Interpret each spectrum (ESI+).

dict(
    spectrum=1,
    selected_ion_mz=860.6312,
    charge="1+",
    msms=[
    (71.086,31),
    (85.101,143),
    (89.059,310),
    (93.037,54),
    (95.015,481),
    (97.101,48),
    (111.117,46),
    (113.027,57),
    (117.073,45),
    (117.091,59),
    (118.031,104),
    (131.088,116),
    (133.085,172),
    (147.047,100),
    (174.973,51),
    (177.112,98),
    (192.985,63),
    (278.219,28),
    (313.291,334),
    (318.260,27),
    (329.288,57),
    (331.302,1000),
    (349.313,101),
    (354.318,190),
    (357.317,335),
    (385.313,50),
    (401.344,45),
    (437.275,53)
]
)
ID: Best ion formula, uncertain: C43H90NO15+. This spectrum alone may not be enough to confirm it. RT 658 s.

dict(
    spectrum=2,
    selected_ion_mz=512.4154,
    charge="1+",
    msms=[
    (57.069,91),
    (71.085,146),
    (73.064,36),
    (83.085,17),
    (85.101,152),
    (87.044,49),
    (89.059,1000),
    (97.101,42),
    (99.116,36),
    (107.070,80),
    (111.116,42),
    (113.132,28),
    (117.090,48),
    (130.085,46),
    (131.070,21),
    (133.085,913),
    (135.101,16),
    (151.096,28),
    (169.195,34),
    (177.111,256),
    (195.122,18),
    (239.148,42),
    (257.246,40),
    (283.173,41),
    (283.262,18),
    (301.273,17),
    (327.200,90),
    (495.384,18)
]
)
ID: [M+NH4]+ of C26H54O8; a weak lead is Dodecylheptaglycol, CCCCCCCCCCCCOCCOCCOCCOCCOCCOCCOCCO or something close to it. Class: Organooxygen compounds. RT 662 s.
Chance of each structure for C26H54O8 [M+NH4]+: Dodecylheptaglycol, CCCCCCCCCCCCOCCOCCOCCOCCOCCOCCOCCO: 69%; none of these: 31%
Peaks: 57.069 C4H9+; 71.085 C5H11+; 85.101 C6H13+; 87.044 C4H7O2+; 89.059 C4H9O2+; 97.101 C7H13+; 107.070 C4H11O3+; 111.116 C8H15+; 117.090 C6H13O2+; 133.085 C6H13O3+; 177.111 C8H17O4+; 239.148 C10H23O6+; 257.246 C16H33O2+; 283.173 C12H27O7+; 327.200 C14H31O8+

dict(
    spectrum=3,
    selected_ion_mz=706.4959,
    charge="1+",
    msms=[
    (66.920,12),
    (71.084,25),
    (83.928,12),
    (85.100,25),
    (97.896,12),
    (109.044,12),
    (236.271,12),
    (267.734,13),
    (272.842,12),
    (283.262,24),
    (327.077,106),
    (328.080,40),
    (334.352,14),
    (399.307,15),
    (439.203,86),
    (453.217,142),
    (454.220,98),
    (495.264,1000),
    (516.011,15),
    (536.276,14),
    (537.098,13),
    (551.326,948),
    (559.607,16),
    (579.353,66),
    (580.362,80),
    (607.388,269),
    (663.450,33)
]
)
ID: Formula candidates: C44H69NO4P+ (65% of fragment height). RT 664 s.

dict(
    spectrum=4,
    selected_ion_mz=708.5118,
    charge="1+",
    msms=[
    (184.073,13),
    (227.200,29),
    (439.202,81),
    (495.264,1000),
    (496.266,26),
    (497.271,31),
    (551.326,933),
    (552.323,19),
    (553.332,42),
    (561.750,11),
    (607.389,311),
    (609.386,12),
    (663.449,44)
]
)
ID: Formula candidates: C44H71NO4P+ (82% of fragment height). RT 666 s.

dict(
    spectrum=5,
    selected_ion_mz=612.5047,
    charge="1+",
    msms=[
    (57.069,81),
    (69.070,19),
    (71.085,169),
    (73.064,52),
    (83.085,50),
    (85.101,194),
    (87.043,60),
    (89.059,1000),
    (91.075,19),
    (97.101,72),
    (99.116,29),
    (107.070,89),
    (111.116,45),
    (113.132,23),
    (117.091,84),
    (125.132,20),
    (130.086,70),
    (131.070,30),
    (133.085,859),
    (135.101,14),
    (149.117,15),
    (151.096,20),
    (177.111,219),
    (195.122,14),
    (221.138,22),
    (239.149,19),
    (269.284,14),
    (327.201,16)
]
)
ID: [M+NH4]+ of C32H66O9; a weak lead is CCCCCCCCCCCCCCCCOCCOCCOCCOCCOCCOCCOCCOCCO or something close to it. Class: Organooxygen compounds. RT 667 s.
Chance of each structure for C32H66O9 [M+NH4]+: CCCCCCCCCCCCCCCCOCCOCCOCCOCCOCCOCCOCCOCCO: 70%; none of these: 30%
Peaks: 57.069 C4H9+; 71.085 C5H11+; 73.064 C4H9O+; 83.085 C6H11+; 85.101 C6H13+; 87.043 C4H7O2+; 97.101 C7H13+; 107.070 C4H11O3+; 111.116 C8H15+; 117.091 C6H13O2+

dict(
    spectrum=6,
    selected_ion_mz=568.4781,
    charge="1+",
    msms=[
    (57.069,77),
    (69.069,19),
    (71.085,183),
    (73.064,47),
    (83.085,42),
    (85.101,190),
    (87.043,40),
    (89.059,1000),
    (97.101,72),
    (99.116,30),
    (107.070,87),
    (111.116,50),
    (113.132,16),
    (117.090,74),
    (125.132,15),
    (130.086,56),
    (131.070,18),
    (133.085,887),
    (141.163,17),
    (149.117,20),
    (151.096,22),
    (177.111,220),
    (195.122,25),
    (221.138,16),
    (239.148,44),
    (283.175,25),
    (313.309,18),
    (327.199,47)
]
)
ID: [M+NH4]+ of C30H62O8; a weak lead is CCCCCCCCCCCCCCCCOCCOCCOCCOCCOCCOCCOCCO or something close to it. Class: Organooxygen compounds. RT 668 s.
Chance of each structure for C30H62O8 [M+NH4]+: CCCCCCCCCCCCCCCCOCCOCCOCCOCCOCCOCCOCCO: 68%; none of these: 32%
Peaks: 57.069 C4H9+; 71.085 C5H11+; 73.064 C4H9O+; 83.085 C6H11+; 85.101 C6H13+; 87.043 C4H7O2+; 97.101 C7H13+; 107.070 C4H11O3+; 111.116 C8H15+; 117.090 C6H13O2+; 239.148 C10H23O6+; 327.199 C14H31O8+

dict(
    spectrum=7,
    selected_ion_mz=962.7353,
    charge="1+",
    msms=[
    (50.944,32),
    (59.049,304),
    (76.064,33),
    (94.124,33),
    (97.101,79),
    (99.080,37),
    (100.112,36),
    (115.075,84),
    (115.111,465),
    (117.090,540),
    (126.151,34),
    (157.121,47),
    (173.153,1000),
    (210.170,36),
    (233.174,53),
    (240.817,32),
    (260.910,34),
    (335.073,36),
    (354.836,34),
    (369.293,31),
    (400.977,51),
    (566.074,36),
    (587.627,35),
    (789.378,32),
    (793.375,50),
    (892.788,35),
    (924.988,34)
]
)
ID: Low-mass fragments fit 173.153 C10H21O2+, 117.090 C6H13O2+, 115.111 C7H15O+, 115.075 C6H11O2+, 97.101 C7H13+, 59.049 C3H7O+. RT 668 s.

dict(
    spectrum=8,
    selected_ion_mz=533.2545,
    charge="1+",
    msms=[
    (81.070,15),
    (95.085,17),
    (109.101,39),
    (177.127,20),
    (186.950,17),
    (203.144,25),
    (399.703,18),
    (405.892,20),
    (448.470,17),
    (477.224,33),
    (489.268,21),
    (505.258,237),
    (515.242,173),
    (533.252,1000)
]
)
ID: Best ion formula, uncertain: C33H33N4O3+. RT 669 s.
Peaks: 81.070 C6H9+; 95.085 C7H11+; 109.101 C8H13+; 177.127 C12H17O+; 505.258 C32H33N4O2+ (CO lost); 515.242 C33H31N4O2+ (H2O lost); 533.252 C33H33N4O3+ precursor

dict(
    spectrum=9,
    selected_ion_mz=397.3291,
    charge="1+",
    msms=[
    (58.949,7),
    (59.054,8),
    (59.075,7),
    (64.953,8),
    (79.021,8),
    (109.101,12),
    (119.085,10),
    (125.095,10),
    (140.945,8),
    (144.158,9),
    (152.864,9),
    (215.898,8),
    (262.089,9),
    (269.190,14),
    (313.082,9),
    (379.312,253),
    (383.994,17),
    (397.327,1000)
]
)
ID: Ion formula C22H46NaO4+; adduct and structure open. This ion alone may not settle the call. RT 672 s.

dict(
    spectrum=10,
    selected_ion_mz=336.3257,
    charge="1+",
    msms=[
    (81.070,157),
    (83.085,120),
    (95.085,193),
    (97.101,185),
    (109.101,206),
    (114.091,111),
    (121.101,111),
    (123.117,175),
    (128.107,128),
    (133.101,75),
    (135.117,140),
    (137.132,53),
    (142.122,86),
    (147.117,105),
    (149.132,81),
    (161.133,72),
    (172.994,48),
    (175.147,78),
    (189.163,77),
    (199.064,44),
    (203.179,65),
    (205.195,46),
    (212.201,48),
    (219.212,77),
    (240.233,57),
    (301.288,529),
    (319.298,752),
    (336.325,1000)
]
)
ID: Ion formula C22H42NO+; adduct and structure open. RT 678 s.
Peaks: 81.070 C6H9+; 83.085 C6H11+; 95.085 C7H11+; 97.101 C7H13+; 109.101 C8H13+; 114.091 C6H12NO+; 121.101 C9H13+; 123.117 C9H15+; 128.107 C7H14NO+; 133.101 C10H13+; 135.117 C10H15+; 137.132 C10H17+; 142.122 C8H16NO+; 147.117 C11H15+; 149.132 C11H17+; 161.133 C12H17+; 175.147 C13H19+; 301.288 C22H37+ (H2O + NH3 lost); 319.298 C22H39O+ (NH3 lost); 336.325 C22H42NO+ precursor

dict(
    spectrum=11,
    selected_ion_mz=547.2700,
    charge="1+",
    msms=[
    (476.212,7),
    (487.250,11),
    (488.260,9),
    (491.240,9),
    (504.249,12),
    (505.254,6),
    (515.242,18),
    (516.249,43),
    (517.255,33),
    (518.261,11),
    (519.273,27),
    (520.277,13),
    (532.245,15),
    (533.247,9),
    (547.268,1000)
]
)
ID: Best ion formula, uncertain: C34H35N4O3+. RT 679 s.
Chance of each structure for C34H34N4O3 [M+H]+: C=CC1=C(C)C2=NC1=CC1=NC(=CC3=C(C)C4=C(O)C5(OC)C(=O)CCC6C(=C5C4=N3)NC(=C2)C6C)C(CC)=C1C: 45%; none of these: 55%
Peaks: 491.240 C31H31N4O2+ (C3H4O lost); 504.249 C32H32N4O2+•; 515.242 C33H31N4O2+ (CH4O lost); 516.249 C33H32N4O2+•; 519.273 C33H35N4O2+ (CO lost); 532.245 C33H32N4O3+•; 547.268 C34H35N4O3+ precursor

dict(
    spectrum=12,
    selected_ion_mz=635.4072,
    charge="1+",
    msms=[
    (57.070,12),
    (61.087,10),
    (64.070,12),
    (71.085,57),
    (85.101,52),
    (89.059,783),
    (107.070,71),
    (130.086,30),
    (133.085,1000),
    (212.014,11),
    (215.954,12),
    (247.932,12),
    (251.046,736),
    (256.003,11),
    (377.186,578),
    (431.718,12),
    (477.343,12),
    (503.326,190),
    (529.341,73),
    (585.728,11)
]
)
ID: Low-mass fragments fit 133.085 C6H13O3+, 107.070 C4H11O3+, 89.059 C4H9O2+, 85.101 C6H13+, 71.085 C5H11+. Commonly read as 133.085 (polyethylene glycol unit), 89.059 (polyethylene glycol unit), though other structures fit. RT 685 s.

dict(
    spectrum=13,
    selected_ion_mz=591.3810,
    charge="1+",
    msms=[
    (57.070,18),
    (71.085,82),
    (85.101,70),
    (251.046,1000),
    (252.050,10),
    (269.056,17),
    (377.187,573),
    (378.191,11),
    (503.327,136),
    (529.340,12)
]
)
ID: Formula candidates: C34H56O6P+ (94% of fragment height). Top candidate: [M+H]+ of C34H55O6P. Under C34H56O6P+: main product ions: 503.327 C30H48O4P+, 377.187 C21H30O4P+, 251.046 C12H12O4P+, 85.101 C6H13+, 71.085 C5H11+. RT 685 s.

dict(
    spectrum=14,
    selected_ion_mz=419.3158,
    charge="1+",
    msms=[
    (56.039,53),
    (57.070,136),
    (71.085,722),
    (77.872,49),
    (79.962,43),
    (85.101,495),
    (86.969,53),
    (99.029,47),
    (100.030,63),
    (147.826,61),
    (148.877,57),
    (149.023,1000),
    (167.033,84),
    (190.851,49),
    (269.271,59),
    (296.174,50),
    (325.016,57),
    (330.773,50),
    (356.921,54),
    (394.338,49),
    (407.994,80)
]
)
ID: Formula candidates: C26H43O4+ (51% of fragment height). Top candidate: [M+H]+ of C26H42O4. Under C26H43O4+: main product ions: 167.033 C8H7O4+, 149.023 C8H5O3+, 85.101 C6H13+, 71.085 C5H11+, 57.070 C4H9+. RT 689 s.

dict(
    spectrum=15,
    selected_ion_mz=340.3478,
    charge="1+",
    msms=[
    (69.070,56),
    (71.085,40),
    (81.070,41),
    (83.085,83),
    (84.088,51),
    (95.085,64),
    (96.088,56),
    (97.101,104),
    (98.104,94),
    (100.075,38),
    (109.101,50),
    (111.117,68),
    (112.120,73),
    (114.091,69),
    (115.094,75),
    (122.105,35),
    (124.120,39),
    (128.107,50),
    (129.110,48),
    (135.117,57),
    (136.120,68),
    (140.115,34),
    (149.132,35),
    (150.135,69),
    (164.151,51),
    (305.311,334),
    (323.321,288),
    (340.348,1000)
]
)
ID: Mass differences fit NH3 to 323.321, H2O + NH3 to 305.311. Low-mass fragments fit 135.117 C10H15+, 114.091 C6H12NO+, 111.117 C8H15+, 109.101 C8H13+, 100.075 C5H10NO+, 97.101 C7H13+, 95.085 C7H11+, 83.085 C6H11+, 81.070 C6H9+, 71.085 C5H11+, 69.070 C5H9+. RT 692 s.

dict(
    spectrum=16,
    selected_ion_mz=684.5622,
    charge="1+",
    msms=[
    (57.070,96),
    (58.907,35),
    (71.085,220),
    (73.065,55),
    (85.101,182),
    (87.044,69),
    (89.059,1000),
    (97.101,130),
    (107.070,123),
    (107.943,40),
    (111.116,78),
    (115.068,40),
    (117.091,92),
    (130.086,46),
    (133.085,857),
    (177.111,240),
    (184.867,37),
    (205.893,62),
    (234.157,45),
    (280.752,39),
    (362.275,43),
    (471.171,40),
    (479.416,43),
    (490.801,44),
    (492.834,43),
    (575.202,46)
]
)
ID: [M+NH4]+ of C36H74O10; a weak lead is CCCCCCCCCCCCCCCCCCOCCOCCOCCOCCOCCOCCOCCOCCOCCO or something close to it. RT 697 s.
Chance of each structure for C36H74O10 [M+NH4]+: CCCCCCCCCCCCCCCCCCOCCOCCOCCOCCOCCOCCOCCOCCOCCO: 53%; none of these: 47%
Peaks: 57.070 C4H9+; 71.085 C5H11+; 73.065 C4H9O+; 85.101 C6H13+; 87.044 C4H7O2+; 97.101 C7H13+; 107.070 C4H11O3+; 111.116 C8H15+; 117.091 C6H13O2+

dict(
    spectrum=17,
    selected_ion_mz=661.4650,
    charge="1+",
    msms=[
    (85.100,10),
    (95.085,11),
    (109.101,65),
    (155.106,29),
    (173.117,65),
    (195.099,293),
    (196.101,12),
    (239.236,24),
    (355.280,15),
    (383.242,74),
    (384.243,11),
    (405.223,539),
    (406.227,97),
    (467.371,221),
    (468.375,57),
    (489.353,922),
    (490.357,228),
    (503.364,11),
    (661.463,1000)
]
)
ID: Best ion formula, uncertain: C37H66NaO8+. RT 702 s.
Peaks: 109.101 C8H13+; 173.117 C9H17O3+; 195.099 C9H16NaO3+; 383.242 C21H35O6+; 405.223 C21H34NaO6+; 467.371 C28H51O5+; 489.353 C28H50NaO5+; 661.463 C37H66NaO8+ precursor

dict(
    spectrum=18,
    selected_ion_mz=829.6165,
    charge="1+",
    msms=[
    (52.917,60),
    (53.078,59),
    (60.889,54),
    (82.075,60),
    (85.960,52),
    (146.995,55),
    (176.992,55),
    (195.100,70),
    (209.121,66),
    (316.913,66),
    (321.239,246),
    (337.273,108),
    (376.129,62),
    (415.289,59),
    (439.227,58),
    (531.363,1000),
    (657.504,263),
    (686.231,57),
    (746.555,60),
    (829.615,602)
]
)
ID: Best ion formula, uncertain: C48H86NaO9+. RT 712 s.
Peaks: 195.100 C11H15O3+; 321.239 C18H34NaO3+; 337.273 C21H37O3+; 439.227 C21H36NaO8+; 531.363 C30H52NaO6+; 829.615 C48H86NaO9+ precursor

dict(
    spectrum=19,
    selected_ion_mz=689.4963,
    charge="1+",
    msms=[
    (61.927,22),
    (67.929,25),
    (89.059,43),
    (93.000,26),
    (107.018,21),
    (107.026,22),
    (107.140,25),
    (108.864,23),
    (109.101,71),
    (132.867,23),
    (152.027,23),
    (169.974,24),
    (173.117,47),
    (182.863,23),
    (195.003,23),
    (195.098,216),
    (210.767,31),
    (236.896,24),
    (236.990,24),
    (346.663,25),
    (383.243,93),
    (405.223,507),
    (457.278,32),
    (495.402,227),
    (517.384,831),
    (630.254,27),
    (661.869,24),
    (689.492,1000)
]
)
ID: Best ion formula, uncertain: C39H70NaO8+. RT 736 s.
Peaks: 109.101 C8H13+; 173.117 C9H17O3+; 195.098 C9H16NaO3+; 405.223 C21H34NaO6+; 495.402 C30H55O5+; 517.384 C30H54NaO5+; 689.492 C39H70NaO8+ precursor

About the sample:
Source given for the study: environmental samples
Mass spectrometer: LTQ Orbitrap Elite
Method: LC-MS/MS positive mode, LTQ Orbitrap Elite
Latitude and longitude as deposited: 32.63 N, 117.14 W
Setting: surf zone
Extract: PPL solid-phase extraction
Material: seawater or river water
Project: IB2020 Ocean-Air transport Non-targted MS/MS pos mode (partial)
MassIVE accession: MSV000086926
